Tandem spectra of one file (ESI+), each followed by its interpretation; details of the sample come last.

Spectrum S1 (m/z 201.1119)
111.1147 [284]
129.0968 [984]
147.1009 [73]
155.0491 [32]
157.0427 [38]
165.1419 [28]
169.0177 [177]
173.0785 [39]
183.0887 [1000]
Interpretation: Ion formula probably C10H17O4+. A better scan would help confirm this. Much of the strong signal is not assigned to this ion. tR 1.2 min.

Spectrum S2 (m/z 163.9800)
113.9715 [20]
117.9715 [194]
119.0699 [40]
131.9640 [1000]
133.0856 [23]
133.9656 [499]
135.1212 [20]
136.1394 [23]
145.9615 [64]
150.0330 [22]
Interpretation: Reads as chromium adduct ion (CrC5H6NO2+). tR 1.3 min.

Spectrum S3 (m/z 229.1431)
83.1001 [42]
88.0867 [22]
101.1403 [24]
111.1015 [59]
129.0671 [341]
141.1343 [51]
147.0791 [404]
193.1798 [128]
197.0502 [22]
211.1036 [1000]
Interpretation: Ion formula probably C12H21O4+. A better scan would help confirm this. Much of the strong signal is not assigned to this ion. tR 1.3 min.

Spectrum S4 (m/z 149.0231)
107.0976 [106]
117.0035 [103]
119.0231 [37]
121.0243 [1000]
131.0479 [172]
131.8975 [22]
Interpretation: Ion formula probably C8H5O3+. A better scan would help confirm this. tR 1.3 min.

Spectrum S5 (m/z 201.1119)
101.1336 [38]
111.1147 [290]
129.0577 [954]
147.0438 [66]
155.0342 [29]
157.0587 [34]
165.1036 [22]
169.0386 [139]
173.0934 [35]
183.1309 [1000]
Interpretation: Ion formula probably C10H17O4+. A better scan would help confirm this. Much of the strong signal is not assigned to this ion. tR 1.3 min.

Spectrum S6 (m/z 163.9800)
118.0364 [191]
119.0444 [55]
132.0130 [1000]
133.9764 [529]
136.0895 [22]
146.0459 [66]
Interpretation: Reads as iron adduct ion (FeC6H6NO+). A better scan would help confirm this. tR 1.3 min.

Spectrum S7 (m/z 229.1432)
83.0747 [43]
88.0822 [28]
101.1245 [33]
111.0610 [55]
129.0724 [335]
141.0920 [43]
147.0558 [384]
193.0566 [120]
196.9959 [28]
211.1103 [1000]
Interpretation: Composition C12H21O4+; not identified further. A better scan would help confirm this. Much of the strong signal is not assigned to this ion. tR 1.3 min.

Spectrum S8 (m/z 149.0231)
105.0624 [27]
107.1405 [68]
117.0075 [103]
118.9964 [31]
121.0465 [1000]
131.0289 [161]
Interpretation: Ion formula probably C8H5O3+. A better scan would help confirm this. Much of the strong signal is not assigned to this ion. tR 1.3 min.

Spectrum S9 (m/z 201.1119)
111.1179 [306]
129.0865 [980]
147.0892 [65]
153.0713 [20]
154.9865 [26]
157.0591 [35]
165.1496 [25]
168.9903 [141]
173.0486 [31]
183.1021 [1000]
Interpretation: Ion formula probably C10H17O4+. A better scan would help confirm this. tR 1.3 min.

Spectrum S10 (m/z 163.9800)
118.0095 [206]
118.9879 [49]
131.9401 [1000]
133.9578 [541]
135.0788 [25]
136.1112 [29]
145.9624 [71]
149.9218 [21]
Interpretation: Likely inorganic or metal-containing ion. A better scan would help confirm this. tR 1.3 min.

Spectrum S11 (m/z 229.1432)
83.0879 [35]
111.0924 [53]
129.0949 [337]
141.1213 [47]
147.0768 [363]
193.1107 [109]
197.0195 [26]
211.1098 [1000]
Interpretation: Ion formula probably C12H21O4+. A better scan would help confirm this. Much of the strong signal is not assigned to this ion. tR 1.3 min.

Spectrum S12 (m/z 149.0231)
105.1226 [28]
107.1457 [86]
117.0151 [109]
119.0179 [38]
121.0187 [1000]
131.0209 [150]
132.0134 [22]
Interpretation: Ion formula probably C8H5O3+. A better scan would help confirm this. Much of the strong signal is not assigned to this ion. tR 1.3 min.

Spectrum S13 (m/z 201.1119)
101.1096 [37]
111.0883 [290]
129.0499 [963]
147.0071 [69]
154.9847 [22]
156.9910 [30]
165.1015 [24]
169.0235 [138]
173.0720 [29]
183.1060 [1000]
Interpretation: Ion formula probably C10H17O4+. A better scan would help confirm this. Much of the strong signal is not assigned to this ion. tR 1.3 min.

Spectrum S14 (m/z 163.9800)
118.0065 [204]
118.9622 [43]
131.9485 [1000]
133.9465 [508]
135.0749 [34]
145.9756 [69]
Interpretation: Reads as iron adduct ion (FeC6H6NO+). A better scan would help confirm this. tR 1.3 min.

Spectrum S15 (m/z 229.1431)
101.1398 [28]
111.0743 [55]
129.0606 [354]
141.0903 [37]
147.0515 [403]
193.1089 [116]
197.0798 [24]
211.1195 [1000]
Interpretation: Ion formula probably C12H21O4+. A better scan would help confirm this. Much of the strong signal is not assigned to this ion. tR 1.3 min.

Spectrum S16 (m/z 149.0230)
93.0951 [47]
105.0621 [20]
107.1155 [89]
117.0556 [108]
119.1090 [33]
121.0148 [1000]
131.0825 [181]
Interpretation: Ion formula probably C8H5O3+. A better scan would help confirm this. Much of the strong signal is not assigned to this ion. tR 1.3 min.

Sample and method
Species: Homo sapiens
Acquired on: LTQ Orbitrap Velos (Thermo Scientific)
Preparation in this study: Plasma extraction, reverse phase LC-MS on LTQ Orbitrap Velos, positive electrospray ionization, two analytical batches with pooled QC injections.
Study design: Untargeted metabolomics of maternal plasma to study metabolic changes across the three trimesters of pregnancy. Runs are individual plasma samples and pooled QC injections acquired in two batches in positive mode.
Material: maternal plasma
Project: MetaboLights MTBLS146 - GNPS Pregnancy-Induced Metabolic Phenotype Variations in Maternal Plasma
